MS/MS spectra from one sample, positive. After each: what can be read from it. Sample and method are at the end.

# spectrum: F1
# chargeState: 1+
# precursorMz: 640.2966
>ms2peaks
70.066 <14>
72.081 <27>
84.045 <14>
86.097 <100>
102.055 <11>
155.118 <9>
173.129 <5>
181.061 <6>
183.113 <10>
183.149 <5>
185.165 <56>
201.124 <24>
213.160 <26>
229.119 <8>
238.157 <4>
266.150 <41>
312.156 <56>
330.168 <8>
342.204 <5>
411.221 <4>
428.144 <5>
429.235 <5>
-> C25H47N5O12P+; most likely C25H46N5O12P as [M+H]+. No structure assigned. Eluted at 4.5 min.
Assigned peaks: 428.144: C14H27N3O10P+ | 342.204: C14H33NO6P+ | 330.168: C12H29NO7P+ | 312.156: C14H22N3O5+ | 266.150: C13H20N3O3+ | 238.157: C10H25NO3P+ | 229.119: C10H17N2O4+ | 213.160: C11H21N2O2+ | 201.124: C9H17N2O3+ | 185.165: C10H21N2O+ | 183.149: C10H19N2O+ | 183.113: C9H15N2O2+ | 181.061: C8H9N2O3+ | 173.129: C8H17N2O2+ | 155.118: C8H15N2O+ | 102.055: C4H8NO2+ | 86.097: C5H12N+ | 84.045: C4H6NO+ | 72.081: C4H10N+ | 70.066: C4H8N+

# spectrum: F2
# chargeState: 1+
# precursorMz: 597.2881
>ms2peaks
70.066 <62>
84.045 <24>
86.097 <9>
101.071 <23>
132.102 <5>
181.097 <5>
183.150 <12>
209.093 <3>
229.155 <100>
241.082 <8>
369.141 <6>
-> C26H41N6O10+; most likely C26H40N6O10 as [M+H]+. No structure assigned. Eluted at 4.2 min.
Assigned peaks: 369.141: C15H21N4O7+ | 241.082: C10H13N2O5+ | 229.155: C11H21N2O3+ | 183.150: C10H19N2O+ | 181.097: C9H13N2O2+ | 132.102: C6H14NO2+ | 101.071: C4H9N2O+ | 86.097: C5H12N+ | 84.045: C4H6NO+ | 70.066: C4H8N+

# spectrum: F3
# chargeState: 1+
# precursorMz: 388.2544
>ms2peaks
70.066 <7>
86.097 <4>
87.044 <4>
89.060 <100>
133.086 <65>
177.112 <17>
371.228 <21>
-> [M+NH4]+ of C16H34O9, probably Octaethylene glycol, OCCOCCOCCOCCOCCOCCOCCOCCO. Class: Organooxygen compounds. Eluted at 4.0 min.
Assigned peaks: 371.228: C16H35O9+ (NH3 lost) | 177.112: C8H17O4+ (*CCOCCOCCOCCO) | 133.086: C6H13O3+ (*CCOCCOCCO) | 89.060: C4H9O2+ (*CCOCCO)
Possible structures for C16H34O9 [M+NH4]+ (probability): Octaethylene glycol, OCCOCCOCCOCCOCCOCCOCCOCCO: 0.90 | other: 0.10

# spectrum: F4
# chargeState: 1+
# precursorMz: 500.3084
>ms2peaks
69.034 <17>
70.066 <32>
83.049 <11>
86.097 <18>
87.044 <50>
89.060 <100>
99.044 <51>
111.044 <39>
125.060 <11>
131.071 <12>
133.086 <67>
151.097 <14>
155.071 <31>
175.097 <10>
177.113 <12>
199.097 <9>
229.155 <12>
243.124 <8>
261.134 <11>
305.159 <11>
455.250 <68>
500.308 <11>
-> Ion formula probably C22H46NO11+. Eluted at 4.4 min.
Assigned peaks: 500.308: precursor | 455.250: C20H39O11+ (C2H7N lost) | 261.134: C12H21O6+ | 243.124: C12H19O5+ | 199.097: C10H15O4+ | 177.113: C8H17O4+ | 175.097: C8H15O4+ | 155.071: C8H11O3+ | 151.097: C6H15O4+ | 133.086: C6H13O3+ | 131.071: C6H11O3+ | 125.060: C7H9O2+ | 111.044: C6H7O2+ | 99.044: C5H7O2+ | 89.060: C4H9O2+ | 87.044: C4H7O2+ | 83.049: C5H7O+ | 69.034: C4H5O+

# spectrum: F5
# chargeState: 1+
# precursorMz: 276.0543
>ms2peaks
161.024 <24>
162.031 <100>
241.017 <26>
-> C10H14NO6S+; most likely C10H10O6S as [M+NH4]+. No structure assigned. Eluted at 4.0 min.
Assigned peaks: 241.017: C10H9O5S+ (H2O + NH3 lost) | 162.031: C9H6O3+• | 161.024: C9H5O3+

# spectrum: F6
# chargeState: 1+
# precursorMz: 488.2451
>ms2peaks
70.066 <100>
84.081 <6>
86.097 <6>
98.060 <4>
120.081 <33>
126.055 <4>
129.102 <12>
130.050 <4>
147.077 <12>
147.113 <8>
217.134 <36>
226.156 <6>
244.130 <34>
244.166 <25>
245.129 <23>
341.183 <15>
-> By mass alone: 147.113 C6H15N2O2+, 147.077 C5H11N2O3+, 129.102 C6H13N2O+, 120.081 C8H10N+, 86.097 C5H12N+, 84.081 C5H10N+, 70.066 C4H8N+. Eluted at 3.9 min.

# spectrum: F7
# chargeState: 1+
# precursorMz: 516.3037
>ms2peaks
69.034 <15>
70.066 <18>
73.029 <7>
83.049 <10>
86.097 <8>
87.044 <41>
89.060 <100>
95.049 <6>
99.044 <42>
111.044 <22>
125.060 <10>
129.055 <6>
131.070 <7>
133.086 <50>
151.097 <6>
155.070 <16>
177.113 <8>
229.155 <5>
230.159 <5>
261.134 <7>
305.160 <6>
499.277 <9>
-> Ion formula probably C22H46NO12+. Eluted at 4.4 min.
Assigned peaks: 499.277: C22H43O12+ (NH3 lost) | 261.134: C12H21O6+ | 177.113: C8H17O4+ | 155.070: C8H11O3+ | 151.097: C6H15O4+ | 133.086: C6H13O3+ | 131.070: C6H11O3+ | 129.055: C6H9O3+ | 125.060: C7H9O2+ | 111.044: C6H7O2+ | 99.044: C5H7O2+ | 95.049: C6H7O+ | 89.060: C4H9O2+ | 87.044: C4H7O2+ | 83.049: C5H7O+ | 73.029: C3H5O2+ | 69.034: C4H5O+
Possible structures for C22H42O12 [M+NH4]+ (probability): OCCOCCOCCOCCOC1COC2C(OCCOCCOCCOCCO)COC12: 0.28 | O=C(CCCCC(=O)OCCOCCOCCOCCO)OCCOCCOCCOCCO: 0.06 | OCCOCCOCCOCCOCCOC1COC2C(OCCOCCOCCO)COC12 (in silico): 0.03 | other: 0.63

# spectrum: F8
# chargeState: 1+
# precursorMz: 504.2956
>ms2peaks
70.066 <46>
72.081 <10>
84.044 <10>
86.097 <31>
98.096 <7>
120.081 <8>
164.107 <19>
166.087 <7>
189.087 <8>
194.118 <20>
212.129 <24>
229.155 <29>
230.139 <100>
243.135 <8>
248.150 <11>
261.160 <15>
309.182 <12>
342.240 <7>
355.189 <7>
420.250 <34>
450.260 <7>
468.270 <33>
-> By mass alone: 166.087 C9H12NO2+, 120.081 C8H10N+, 98.096 C6H12N+, 86.097 C5H12N+, 84.044 C4H6NO+, 72.081 C4H10N+, 70.066 C4H8N+. Eluted at 3.8 min.

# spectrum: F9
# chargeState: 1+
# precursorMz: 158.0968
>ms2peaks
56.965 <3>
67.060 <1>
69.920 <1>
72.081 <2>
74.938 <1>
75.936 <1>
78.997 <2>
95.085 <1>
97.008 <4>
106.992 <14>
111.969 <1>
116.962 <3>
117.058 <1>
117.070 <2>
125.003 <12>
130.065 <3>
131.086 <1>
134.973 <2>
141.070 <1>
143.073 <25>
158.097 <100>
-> The ion is C11H12N+. This scan alone may not settle the call. Eluted at 3.3 min.

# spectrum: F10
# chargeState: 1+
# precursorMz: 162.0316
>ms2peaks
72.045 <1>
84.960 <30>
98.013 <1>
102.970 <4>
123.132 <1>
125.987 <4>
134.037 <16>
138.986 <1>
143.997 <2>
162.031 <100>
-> Reads as inorganic or metal-containing ion. Eluted at 3.5 min.

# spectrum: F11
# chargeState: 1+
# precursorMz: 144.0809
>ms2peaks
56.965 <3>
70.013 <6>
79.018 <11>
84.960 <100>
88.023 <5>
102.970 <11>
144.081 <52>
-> Ion formula probably C10H10N+. Much of the strong signal is not assigned to this ion. Eluted at 2.8 min.

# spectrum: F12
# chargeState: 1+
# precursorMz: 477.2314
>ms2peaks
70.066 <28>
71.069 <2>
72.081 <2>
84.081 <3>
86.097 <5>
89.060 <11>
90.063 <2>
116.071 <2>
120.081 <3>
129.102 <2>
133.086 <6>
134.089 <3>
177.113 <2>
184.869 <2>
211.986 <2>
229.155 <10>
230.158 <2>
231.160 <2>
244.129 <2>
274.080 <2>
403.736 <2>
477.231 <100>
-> Ion formula probably C21H34N4NaO7+. This ion alone may not settle the call. Eluted at 4.3 min.
Assigned peaks: 477.231: precursor | 274.080: C11H13N3NaO4+ | 244.129: C10H18N3O4+ | 229.155: C11H21N2O3+ | 133.086: C6H13O3+ | 129.102: C6H13N2O+ | 120.081: C8H10N+ | 116.071: C5H10NO2+ | 89.060: C4H9O2+ | 86.097: C5H12N+ | 84.081: C5H10N+ | 72.081: C4H10N+ | 70.066: C4H8N+

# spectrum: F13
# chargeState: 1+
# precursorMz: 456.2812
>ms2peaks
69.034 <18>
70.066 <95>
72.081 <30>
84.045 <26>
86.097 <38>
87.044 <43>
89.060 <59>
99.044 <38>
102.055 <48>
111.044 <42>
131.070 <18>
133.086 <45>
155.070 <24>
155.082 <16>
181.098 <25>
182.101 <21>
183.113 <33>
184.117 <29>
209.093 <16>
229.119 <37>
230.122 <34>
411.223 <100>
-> C21H38N5O6+; most likely C21H37N5O6 as [M+H]+. No structure assigned. This scan alone may not settle the call. Eluted at 4.1 min.
Assigned peaks: 229.119: C10H17N2O4+ | 209.093: C10H13N2O3+ | 183.113: C9H15N2O2+ | 181.098: C9H13N2O2+ | 155.082: C7H11N2O2+ | 155.070: C8H11O3+ | 131.070: C6H11O3+ | 111.044: C6H7O2+ | 102.055: C4H8NO2+ | 99.044: C5H7O2+ | 87.044: C4H7O2+ | 86.097: C5H12N+ | 84.045: C4H6NO+ | 72.081: C4H10N+ | 70.066: C4H8N+ | 69.034: C4H5O+

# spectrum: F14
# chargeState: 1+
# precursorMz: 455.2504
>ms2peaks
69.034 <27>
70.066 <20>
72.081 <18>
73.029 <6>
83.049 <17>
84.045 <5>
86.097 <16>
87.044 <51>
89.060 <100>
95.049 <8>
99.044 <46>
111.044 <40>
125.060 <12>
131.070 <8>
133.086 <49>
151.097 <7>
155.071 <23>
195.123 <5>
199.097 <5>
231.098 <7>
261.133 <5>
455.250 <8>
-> Tentative formulas, best first: C21H35N4O7+, score 0.42. By mass alone: 155.071 C8H11O3+, 151.097 C6H15O4+, 133.086 C6H13O3+, 131.070 C6H11O3+, 125.060 C7H9O2+, 111.044 C6H7O2+, 99.044 C5H7O2+, 95.049 C6H7O+, 89.060 C4H9O2+, 87.044 C4H7O2+, 86.097 C5H12N+, 84.045 C4H6NO+, 83.049 C5H7O+, 73.029 C3H5O2+, 72.081 C4H10N+, 70.066 C4H8N+, 69.034 C4H5O+. Eluted at 4.4 min.

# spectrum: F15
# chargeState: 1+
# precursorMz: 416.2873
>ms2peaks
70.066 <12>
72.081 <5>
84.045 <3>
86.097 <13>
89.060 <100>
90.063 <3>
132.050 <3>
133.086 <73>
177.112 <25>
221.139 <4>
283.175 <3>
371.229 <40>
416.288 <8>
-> C18H42NO9+; most likely C18H38O9 as [M+NH4]+. No structure assigned. Class: Organooxygen compounds. Eluted at 4.0 min.
Assigned peaks: 416.288: precursor | 371.229: C16H35O9+ (C2H7N lost) | 177.112: C8H17O4+ | 133.086: C6H13O3+ | 89.060: C4H9O2+
Possible structures for C18H38O9 [M+NH4]+ (probability): 3,6,9,12,15,18,21,24-octaoxahexacosan-1-ol, CCOCCOCCOCCOCCOCCOCCOCCOCCO: 0.41 | other: 0.59

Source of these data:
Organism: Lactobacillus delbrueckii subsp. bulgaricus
Mass spectrometer: Q Exactive
Study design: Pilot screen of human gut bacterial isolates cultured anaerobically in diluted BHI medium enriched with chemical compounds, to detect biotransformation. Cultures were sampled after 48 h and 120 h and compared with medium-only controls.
Sample: medium: diluted BHI (5x) with added chemical compounds; time: 120 h; setting: anaerobic culture; method: C18 reverse phase, positive mode, Q Exactive; extract: methanol-water (1:1)
Dataset: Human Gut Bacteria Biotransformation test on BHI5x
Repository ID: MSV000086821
